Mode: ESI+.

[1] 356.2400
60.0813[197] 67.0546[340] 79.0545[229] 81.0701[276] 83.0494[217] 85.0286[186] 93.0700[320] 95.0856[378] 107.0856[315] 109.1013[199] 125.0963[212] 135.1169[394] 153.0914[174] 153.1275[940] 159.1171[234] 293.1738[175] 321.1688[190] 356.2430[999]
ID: Ion formula probably C19H34NO5+. RT 173 s.
Assigned peaks: 356.2430: C19H34NO5+ precursor; 293.1738: C17H25O4+ loss of C2H9NO; 159.1171: C12H15+; 153.1275: C10H17O+; 153.0914: C9H13O2+; 135.1169: C10H15+; 125.0963: C8H13O+; 109.1013: C8H13+; 107.0856: C8H11+; 95.0856: C7H11+; 93.0700: C7H9+; 85.0286: C4H5O2+; 83.0494: C5H7O+; 81.0701: C6H9+; 79.0545: C6H7+; 67.0546: C5H7+; 60.0813: C3H10N+

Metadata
Sample origin: Homo sapiens
Mass spectrometer: Q Exactive
Material: feces
Extract: ethanol-water (9:1)
Method: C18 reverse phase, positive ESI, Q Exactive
